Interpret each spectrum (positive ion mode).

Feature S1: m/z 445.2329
137.060 999 C8H9O2+
72.081 691 C4H10N+
250.143 607 C14H20NO3+
267.170 449 C14H23N2O3+
445.233 339 C24H33N2O6+ (precursor)
179.070 149 C10H11O3+
249.159 29
86.096 28
55.054 22
89.107 21
Annotation: [M+H]+ of C24H32N2O6; best candidate, uncertain: JBIR-94, COc1cc(CCC(=O)NCCCCNC(=O)CCc2ccc(O)c(OC)c2)ccc1O. (p = 0.69). RT 4.6 min.
Possible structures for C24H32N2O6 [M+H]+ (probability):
JBIR-94, COc1cc(CCC(=O)NCCCCNC(=O)CCc2ccc(O)c(OC)c2)ccc1O (0.69)
other (0.31)

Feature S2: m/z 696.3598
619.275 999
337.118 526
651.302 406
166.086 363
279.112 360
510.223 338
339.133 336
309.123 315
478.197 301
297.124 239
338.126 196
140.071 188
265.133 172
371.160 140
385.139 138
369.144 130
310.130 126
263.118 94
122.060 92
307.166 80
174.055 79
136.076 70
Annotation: Neutral losses: C2H7N to 651.302. By mass alone: 166.086 C9H12NO2+, 140.071 C7H10NO2+, 136.076 C8H10NO+, 122.060 C7H8NO+. RT 4.6 min.

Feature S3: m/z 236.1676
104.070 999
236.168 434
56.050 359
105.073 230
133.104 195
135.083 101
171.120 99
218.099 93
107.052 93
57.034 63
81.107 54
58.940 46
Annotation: Formula candidates: C11H26NO2S+, score 0.83. Top candidate: [M+H]+ of C11H25NO2S. Assuming C11H26NO2S+: peaks explained: 171.120 C10H19S+, 135.083 C6H15OS+, 133.104 C7H17S+, 107.052 C4H11OS+, 104.070 C4H10NO2+, 57.034 C3H5O+, 56.050 C3H6N+. RT 4.7 min.

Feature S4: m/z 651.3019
619.276 999 C33H39N4O8+
279.112 859 C17H15N2O2+
337.118 773 C19H17N2O4+
166.086 588 C9H12NO2+
478.197 582 C26H28N3O6+
339.133 511 C19H19N2O4+
309.123 472 C18H17N2O3+
297.123 461 C17H17N2O3+
510.221 372
140.071 304 C7H10NO2+
338.126 291 C19H18N2O4+•
265.133 285 C17H17N2O+
310.130 247 C18H18N2O3+•
385.139 240 C20H21N2O6+
371.158 205 C17H25NO8+•
263.118 181 C17H15N2O+
369.144 171 C20H21N2O5+
651.298 150 C34H43N4O9+ (precursor)
122.060 140 C7H8NO+
136.076 134 C8H10NO+
164.070 128 C9H10NO2+
174.055 127 C10H8NO2+
Annotation: Likely formula C34H42N4O9 ([M+H]+, ion C34H43N4O9+). Likely class: Tetrapyrroles and derivatives. (p = 0.81). RT 4.7 min.
Possible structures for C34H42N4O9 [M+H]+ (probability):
COC(=O)C1C(=O)c2c([nH]c(CC3NC(=O)C(C)=C3CCO)c2C)C1c1[nH]c(CC2NC(=O)C(CCO)=C2C)c(C)c1CCC(=O)O (in silico) (0.06)
COC(=O)C1C(=O)c2c([nH]c(Cc3[nH]c(C=O)c(C)c3CCO)c2C)C1c1[nH]c(CC2NC(=O)C(CO)C2C)c(C)c1CCC(=O)O (in silico) (0.04)
other (0.90)

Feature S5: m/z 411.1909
177.054 999 C10H9O3+ feruloyl acylium
145.028 576 C9H5O2+
147.044 564 C9H7O2+ coumaroyl acylium
235.144 254 C13H19N2O2+
265.154 218 C14H21N2O3+
117.033 217 C8H5O+
119.049 113 C8H7O+
149.060 78 C9H9O2+
411.190 56 C23H27N2O5+ (precursor)
218.117 53 C13H16NO2+
72.081 52 C4H10N+
89.038 49 C7H5+
89.107 39
261.123 23
Annotation: [M+H]+ of C23H26N2O5, probably COc1cc(C=CC(=O)NCCCCNC(=O)C=Cc2ccc(O)cc2)ccc1O. Likely class: Cinnamic acids and derivatives. (p = 0.73). RT 4.7 min.
Possible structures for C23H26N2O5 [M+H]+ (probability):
COc1cc(C=CC(=O)NCCCCNC(=O)C=Cc2ccc(O)cc2)ccc1O (0.73)
Coumaroyl feruloylputrescine, COc1cc(C=CC(=O)N(CCCCN)C(=O)C=Cc2ccc(O)cc2)ccc1O (0.04)
other (0.23)

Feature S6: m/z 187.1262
130.159 999
88.021 753 C3H6NS+
57.070 657 C4H9+
74.096 415 C4H12N+
119.975 393
118.967 361
131.162 327
187.126 307 C9H19N2S+ (precursor)
83.085 282 C6H11+
128.143 111 C8H18N+
58.073 107
55.054 101 C4H7+
134.962 100
141.984 63
55.935 54
81.070 51 C6H9+
153.945 44
112.999 43
86.096 41 C5H12N+
123.080 40
76.872 37
67.084 37
Annotation: Ion formula C9H19N2S+; adduct and structure open. A better scan would help confirm this. (p = 0.95). RT 4.7 min.

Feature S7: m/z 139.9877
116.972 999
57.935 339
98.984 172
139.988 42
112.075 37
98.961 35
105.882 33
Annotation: Reads as inorganic or metal-containing ion. (p = 0.80). RT 4.8 min.

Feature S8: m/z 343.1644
343.165 999 C19H23N2O4+ (precursor)
136.076 311 C8H10NO+
164.071 254 C9H10NO2+
211.123 234 C14H15N2+
225.139 142 C15H17N2+
224.130 75 C15H16N2+•
283.143 75 C17H19N2O2+
239.154 69 C16H19N2+
269.128 48 C16H17N2O2+
91.054 45 C7H7+
180.101 44 C10H14NO2+
210.115 41 C14H14N2+•
95.085 40 C7H11+
140.071 40 C7H10NO2+
81.070 38 C6H9+
120.081 37 C8H10N+
265.134 33 C17H17N2O+
186.965 33
87.011 25
Annotation: Tentative composition C19H23N2O4+. Possibly formed in the source. (p = 0.88). RT 4.8 min.

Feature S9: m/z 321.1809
58.065 999 C3H8N+
108.081 764 C7H10N+
150.091 638 C9H12NO+
168.101 578 C9H14NO2+
300.277 468
126.091 334 C7H12NO+
300.779 332
83.085 306 C6H11+
136.076 304 C8H10NO+
178.086 302 C10H12NO2+
303.170 282 C17H23N2O3+
55.054 269 C4H7+
196.097 245 C10H14NO3+
140.143 225 C9H18N+
275.175 194 C16H23N2O2+
321.181 154 C17H25N2O4+ (precursor)
81.070 101 C6H9+
93.070 96 C7H9+
301.281 96
107.086 94 C8H11+
293.185 78 C16H25N2O3+
105.070 72 C8H9+
Annotation: Likely formula C17H24N2O4 ([M+H]+, ion C17H25N2O4+). A better scan would help confirm this. (p = 0.81). RT 4.8 min.

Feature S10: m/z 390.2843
104.071 999 C4H10NO2+
86.060 479 C4H8NO+
390.285 299 C20H40NO6+ (precursor)
204.159 171 C10H22NO3+
58.065 128 C3H8N+
276.180 56 C13H26NO5+
74.060 22
Annotation: Tentative composition C20H40NO6+. A better scan would help confirm this. (p = 0.70). RT 4.9 min.

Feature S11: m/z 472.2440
180.102 999 C10H14NO2+
347.160 294 C18H23N2O5+
303.170 251 C17H23N2O3+
124.076 100 C7H10NO+
472.241 80 C25H34N3O6+ (precursor)
120.081 57 C8H10N+
138.091 53 C8H12NO+
108.044 50 C6H6NO+
168.065 48 C8H10NO3+
162.091 21
Annotation: Tentative composition C25H34N3O6+. Another ion of the same compound would help confirm this. (p = 0.72). RT 4.9 min.

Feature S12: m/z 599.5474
58.065 999 C3H8N+
599.548 921 C35H67N8+ (precursor)
140.143 259 C9H18N+
84.081 47 C5H10N+
543.031 45
245.087 45
370.119 43
427.739 42
275.219 39
118.082 39
65.076 38
Annotation: Tentative composition C35H67N8+. A better scan would help confirm this. (p = 0.69). RT 4.9 min.
Possible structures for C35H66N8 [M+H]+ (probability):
CC(C)(C)CC(C)(C)Nc1nc2nc(n1)N(C1CC(C)(C)NC(C)(C)C1)CCCCCCN2C1CC(C)(C)NC(C)(C)C1 (0.10)
Cc1nc(NC2CCCCC2)nc(N(CCCCCCN(C)C2CC(C)(C)NC(C)(C)C2)C2CC(C)(C)NC(C)(C)C2)n1 (0.06)
other (0.84)

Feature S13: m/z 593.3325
344.172 999 C19H24N2O4+•
593.332 883 C33H45N4O6+ (precursor)
343.165 544 C19H23N2O4+
285.160 376 C17H21N2O2+
136.076 146 C8H10NO+
468.248 143 C26H34N3O5+
164.071 134 C9H10NO2+
211.123 131 C14H15N2+
212.130 104 C14H16N2+•
225.138 100 C15H17N2+
469.256 92
271.144 82 C16H19N2O2+
270.136 77
283.144 65 C17H19N2O2+
269.128 60 C16H17N2O2+
345.173 48
180.102 42 C10H14NO2+
83.085 32
55.054 28
120.080 26
121.088 25
226.145 24
Annotation: Likely formula C33H44N4O6 ([M+H]+, ion C33H45N4O6+). (p = 0.74). RT 4.9 min.
Possible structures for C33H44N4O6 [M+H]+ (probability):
CCC1=C(C)C(CC2=NC(=Cc3[nH]c(CC4NC(=O)C(C)C4CC)c(C)c3CCC(=O)O)C(CCC(=O)O)=C2C)NC1=O (in silico) (0.17)
other (0.83)

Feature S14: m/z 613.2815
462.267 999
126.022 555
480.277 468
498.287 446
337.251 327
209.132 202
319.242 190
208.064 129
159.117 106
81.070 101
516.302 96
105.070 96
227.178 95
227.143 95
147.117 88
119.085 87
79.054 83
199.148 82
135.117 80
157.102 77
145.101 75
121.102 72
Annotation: Ion formula C26H49N2O10S2+; adduct and structure open. RT 4.9 min.

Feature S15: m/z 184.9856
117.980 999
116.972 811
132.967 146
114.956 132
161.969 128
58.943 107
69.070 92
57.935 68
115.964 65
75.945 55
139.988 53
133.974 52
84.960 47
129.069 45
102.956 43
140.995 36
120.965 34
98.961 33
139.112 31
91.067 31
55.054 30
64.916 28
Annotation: Reads as inorganic or metal-containing ion. (p = 0.80). RT 4.9 min.

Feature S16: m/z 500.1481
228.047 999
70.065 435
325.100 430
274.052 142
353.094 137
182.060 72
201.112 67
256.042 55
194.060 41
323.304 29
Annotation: Formula candidates: C24H26N3O7S+, score 0.45. By mass alone: 70.065 C4H8N+. Possible markers: 70.065 (proline immonium). RT 4.9 min.

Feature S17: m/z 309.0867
263.081 999 C16H11N2O2+
309.087 913 C17H13N2O4+ (precursor)
206.084 307 C14H10N2+•
281.092 236 C16H13N2O3+
205.076 99 C14H9N2+
235.086 87 C15H11N2O+
207.091 80 C14H11N2+
59.049 66
180.081 64 C13H10N+
234.078 40
217.076 39
221.071 32
291.195 26
232.063 21
Annotation: [M+H]+ of C17H12N2O4, probably Flazin, O=C(O)c1cc2c([nH]c3ccccc32)c(-c2ccc(CO)o2)n1. (p = 0.70). RT 4.9 min.
Possible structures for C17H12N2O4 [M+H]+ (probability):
Flazin, O=C(O)c1cc2c([nH]c3ccccc32)c(-c2ccc(CO)o2)n1 (0.70)
other (0.30)

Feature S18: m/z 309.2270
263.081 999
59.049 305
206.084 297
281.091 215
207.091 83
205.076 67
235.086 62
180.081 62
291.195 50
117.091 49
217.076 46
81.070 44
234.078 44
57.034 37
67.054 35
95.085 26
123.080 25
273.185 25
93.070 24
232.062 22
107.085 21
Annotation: Tentative composition C15H33O6+. Some main peaks are unassigned, so the spectrum may be mixed. RT 5.0 min.

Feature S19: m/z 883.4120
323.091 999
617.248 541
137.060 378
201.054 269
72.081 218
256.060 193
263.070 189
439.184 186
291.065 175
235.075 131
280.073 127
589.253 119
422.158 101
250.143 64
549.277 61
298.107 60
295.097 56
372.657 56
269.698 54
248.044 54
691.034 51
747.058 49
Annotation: By mass alone: 137.060 C8H9O2+, 72.081 C4H10N+. RT 5.0 min.

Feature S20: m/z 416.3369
416.337 999 C23H46NO5+ (precursor)
102.091 474 C5H12NO+
60.081 151 C3H10N+
104.107 105 C5H14NO+
104.070 88 C4H10NO2+
55.054 72 C4H7+
71.086 68 C5H11+
97.101 64 C7H13+
79.054 63 C6H7+
99.080 62 C6H11O+
93.070 61 C7H9+
86.060 59 C4H8NO+
67.054 51 C5H7+
109.102 50 C8H13+
58.065 49 C3H8N+
81.070 48 C6H9+
83.085 48 C6H11+
221.898 39
101.059 38 C5H9O2+
59.073 38
286.975 36
95.086 32 C7H11+
Annotation: Tentative composition C23H46NO5+. (p = 0.85). RT 5.0 min.

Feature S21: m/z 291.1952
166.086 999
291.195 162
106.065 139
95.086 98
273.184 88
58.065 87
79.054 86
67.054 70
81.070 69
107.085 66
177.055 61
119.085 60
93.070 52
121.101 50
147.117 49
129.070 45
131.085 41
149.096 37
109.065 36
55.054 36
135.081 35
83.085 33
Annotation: Ion formula C18H27O3+; adduct and structure open. Some main peaks are unassigned, so the spectrum may be mixed. RT 5.0 min.

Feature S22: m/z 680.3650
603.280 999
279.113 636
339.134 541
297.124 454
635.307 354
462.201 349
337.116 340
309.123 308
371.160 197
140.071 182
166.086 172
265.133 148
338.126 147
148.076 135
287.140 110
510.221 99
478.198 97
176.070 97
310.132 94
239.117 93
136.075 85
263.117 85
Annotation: Neutral losses: C2H7N to 635.307. By mass alone: 140.071 C7H10NO2+, 136.075 C8H10NO+. RT 5.1 min.

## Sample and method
Organism: Mus musculus
Instrument: Q Exactive
This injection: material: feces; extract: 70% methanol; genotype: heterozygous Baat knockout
Study: BAAT knockout mouse metabolome
Repository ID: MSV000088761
